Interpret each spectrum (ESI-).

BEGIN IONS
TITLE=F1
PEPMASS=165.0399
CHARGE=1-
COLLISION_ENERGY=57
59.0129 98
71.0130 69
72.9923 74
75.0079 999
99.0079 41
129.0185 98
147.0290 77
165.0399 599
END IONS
[M-H]- of C5H10O6, probably Xylonic acid, O=C(O)C(O)C(O)C(O)CO. Class: Organooxygen compounds. Estimated probability 0.78. RT 2.8 min.
Peaks:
- 59.0129: C2H3O2- acetate or sugar cross-ring ion
- 71.0130: C3H3O2- (loss of C2H6O4)
- 72.9923: C2HO3- (loss of C3H8O3)
- 75.0079: C2H3O3- (loss of C3H6O3)
- 99.0079: C4H3O3- (loss of CH6O3)
- 129.0185: C5H5O4- (loss of 2 H2O)
- 147.0290: C5H7O5- (loss of H2O)
- 165.0399: precursor
Possible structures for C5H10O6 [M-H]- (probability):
- Xylonic acid, O=C(O)C(O)C(O)C(O)CO (0.78)
- none of these (0.22)

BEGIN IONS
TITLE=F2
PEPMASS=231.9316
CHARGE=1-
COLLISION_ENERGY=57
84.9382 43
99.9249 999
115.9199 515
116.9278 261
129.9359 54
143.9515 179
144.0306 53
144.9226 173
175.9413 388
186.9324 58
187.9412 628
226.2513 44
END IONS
Reads as inorganic or metal-containing ion. Estimated probability 0.80. RT 2.8 min.

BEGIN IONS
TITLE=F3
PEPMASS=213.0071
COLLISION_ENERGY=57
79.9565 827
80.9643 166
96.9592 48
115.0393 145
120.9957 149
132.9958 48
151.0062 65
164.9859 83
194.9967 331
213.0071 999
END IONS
Likely formula C5H10O7S ([M-H]-, ion C5H9O7S-). A better scan would help confirm this. Estimated probability 0.92. RT 2.8 min.
Peaks:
- 80.9643: HO3S- (loss of C5H8O4)
- 96.9592: HO4S- (loss of C5H8O3)
- 115.0393: C5H7O3- (loss of H2O4S)
- 120.9957: C3H5O3S- (loss of C2H4O4)
- 132.9958: C4H5O3S- (loss of CH4O4)
- 151.0062: C4H7O4S- (loss of CH2O3)
- 164.9859: C4H5O5S- (loss of CH4O2)
- 194.9967: C5H7O6S- (loss of H2O)
- 213.0071: precursor
Possible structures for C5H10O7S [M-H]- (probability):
- O=C(O)C(CO)(CO)CS(=O)(=O)O (in silico) (0.08)
- O=C(O)CC(CO)(CO)S(=O)(=O)O (in silico) (0.03)
- 2,3,5-trihydroxyoxane-4-sulfonic acid, O=S(=O)(O)C1C(O)COC(O)C1O (0.03)
- none of these (0.86)

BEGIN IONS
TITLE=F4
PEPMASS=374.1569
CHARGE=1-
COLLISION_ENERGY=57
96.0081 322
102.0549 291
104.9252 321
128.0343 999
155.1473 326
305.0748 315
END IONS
Ion formula C15H24N3O8-; adduct and structure open. A better scan would help confirm this. Estimated probability 0.95. RT 2.8 min.
Peaks:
- 96.0081: C4H2NO2-
- 102.0549: C4H8NO2-
- 128.0343: C5H6NO3-

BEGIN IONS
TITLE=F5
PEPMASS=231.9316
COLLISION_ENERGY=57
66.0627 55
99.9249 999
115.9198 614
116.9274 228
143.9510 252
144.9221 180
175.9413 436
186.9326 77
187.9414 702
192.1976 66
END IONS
Reads as inorganic or metal-containing ion. Estimated probability 0.80. RT 2.9 min.

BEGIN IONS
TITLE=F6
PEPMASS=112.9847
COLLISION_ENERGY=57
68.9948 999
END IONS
[M-H]- of C2HF3O2, probably Trifluoroacetic acid, O=C(O)C(F)(F)F. Class: Carboxylic acids and derivatives. Estimated probability 0.81. RT 2.9 min.
Peaks:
- 68.9948: CF3- (loss of CO2)
Possible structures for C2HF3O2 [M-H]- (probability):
- Trifluoroacetic acid, O=C(O)C(F)(F)F (0.81)
- none of these (0.19)

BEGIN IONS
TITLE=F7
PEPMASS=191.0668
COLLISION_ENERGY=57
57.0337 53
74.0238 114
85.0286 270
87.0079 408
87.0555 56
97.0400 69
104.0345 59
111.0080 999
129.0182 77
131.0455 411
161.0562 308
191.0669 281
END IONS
Ion formula probably C6H11N2O5-. Estimated probability 0.80. The spectrum may be mixed. RT 3.0 min.
Peaks:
- 57.0337: C3H5O- (loss of C3H6N2O4)
- 74.0238: C2H4NO2- (loss of C4H7NO3)
- 85.0286: C4H5O2- (loss of C2H6N2O3)
- 87.0079: C3H3O3- (loss of C3H8N2O2)
- 87.0555: C3H7N2O- (loss of C3H4O4)
- 97.0400: C4H5N2O- (loss of C2H6O4)
- 104.0345: C3H6NO3- (loss of C3H5NO2)
- 111.0080: C5H3O3- (loss of CH8N2O2)
- 129.0182: C5H5O4- (loss of CH6N2O)
- 131.0455: C4H7N2O3- (loss of C2H4O2)
- 161.0562: C5H9N2O4- (loss of CH2O)
- 191.0669: precursor

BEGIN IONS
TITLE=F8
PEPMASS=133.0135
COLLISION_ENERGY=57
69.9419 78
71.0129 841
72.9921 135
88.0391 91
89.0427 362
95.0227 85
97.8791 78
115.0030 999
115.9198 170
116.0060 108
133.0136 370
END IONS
Ion formula C4H5O5-; adduct and structure open. A better scan would help confirm this. Estimated probability 0.90. RT 3.0 min.
Peaks:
- 71.0129: C3H3O2- (loss of CH2O3)
- 72.9921: C2HO3- (loss of C2H4O2)
- 115.0030: C4H3O4- (loss of H2O)
- 133.0136: precursor

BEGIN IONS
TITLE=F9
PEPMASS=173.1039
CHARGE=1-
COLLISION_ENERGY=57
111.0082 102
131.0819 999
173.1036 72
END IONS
Tentatively Arginine, NC(N)=NCCCC(N)C(=O)O (C6H14N4O2, [M-H]-). Class: Carboxylic acids and derivatives. Estimated probability 0.66. RT 3.0 min.
Peaks:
- 131.0819: C5H11N2O2- (loss of CH2N2)
- 173.1036: precursor
Possible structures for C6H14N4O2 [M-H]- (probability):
- Arginine, NC(N)=NCCCC(N)C(=O)O (0.66)
- none of these (0.34)

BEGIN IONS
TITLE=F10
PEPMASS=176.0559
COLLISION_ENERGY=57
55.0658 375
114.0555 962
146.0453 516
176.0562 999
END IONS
Ion formula probably C6H10NO5-. Class: Carboxylic acids and derivatives. Estimated probability 0.68. RT 3.1 min.
Peaks:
- 114.0555: C5H8NO2- (loss of CH2O3)
- 146.0453: C5H8NO4- (loss of CH2O)
- 176.0562: precursor

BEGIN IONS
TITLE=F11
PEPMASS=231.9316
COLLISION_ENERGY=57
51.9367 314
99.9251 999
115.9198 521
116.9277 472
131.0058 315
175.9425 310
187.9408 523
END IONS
Reads as inorganic or metal-containing ion. Estimated probability 0.80. RT 3.1 min.

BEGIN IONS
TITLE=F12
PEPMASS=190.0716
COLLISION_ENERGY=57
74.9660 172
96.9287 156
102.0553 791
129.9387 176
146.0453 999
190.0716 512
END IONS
Likely formula C7H13NO5 ([M-H]-, ion C7H12NO5-). Class: Carboxylic acids and derivatives. Estimated probability 0.83. RT 3.1 min.
Peaks:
- 102.0553: C4H8NO2- (loss of C3H4O3)
- 146.0453: C5H8NO4- (loss of C2H4O)
- 190.0716: precursor

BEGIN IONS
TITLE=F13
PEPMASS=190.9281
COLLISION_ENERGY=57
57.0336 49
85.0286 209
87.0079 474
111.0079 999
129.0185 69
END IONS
Reads as inorganic or metal-containing ion. A better scan would help confirm this. Estimated probability 0.78. The spectrum may be mixed. RT 3.1 min.

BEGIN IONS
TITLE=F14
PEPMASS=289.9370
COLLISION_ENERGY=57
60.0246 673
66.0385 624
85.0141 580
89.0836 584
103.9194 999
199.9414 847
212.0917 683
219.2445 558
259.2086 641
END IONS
Reads as inorganic or metal-containing ion. A better scan would help confirm this. Estimated probability 0.78. RT 3.1 min.

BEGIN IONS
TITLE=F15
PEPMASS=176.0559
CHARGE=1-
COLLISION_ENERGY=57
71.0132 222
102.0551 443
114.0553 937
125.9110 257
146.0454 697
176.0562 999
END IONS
Ion formula probably C6H10NO5-. Class: Carboxylic acids and derivatives. Estimated probability 0.87. RT 3.1 min.
Peaks:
- 71.0132: C3H3O2- (loss of C3H7NO3)
- 102.0551: C4H8NO2- (loss of C2H2O3)
- 114.0553: C5H8NO2- (loss of CH2O3)
- 146.0454: C5H8NO4- (loss of CH2O)
- 176.0562: precursor

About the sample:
Acquired on: Thermo Q Exactive HF hybrid Orbitrap
Study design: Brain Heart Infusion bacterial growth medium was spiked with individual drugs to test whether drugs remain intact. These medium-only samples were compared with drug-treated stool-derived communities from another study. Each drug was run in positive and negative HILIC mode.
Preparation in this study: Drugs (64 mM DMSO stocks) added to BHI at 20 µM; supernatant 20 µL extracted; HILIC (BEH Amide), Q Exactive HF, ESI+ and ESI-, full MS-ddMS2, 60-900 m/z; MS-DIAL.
Sample: material: bacterial growth medium; medium: Brain Heart Infusion; run type: medium control; dose: 20 µM
Project: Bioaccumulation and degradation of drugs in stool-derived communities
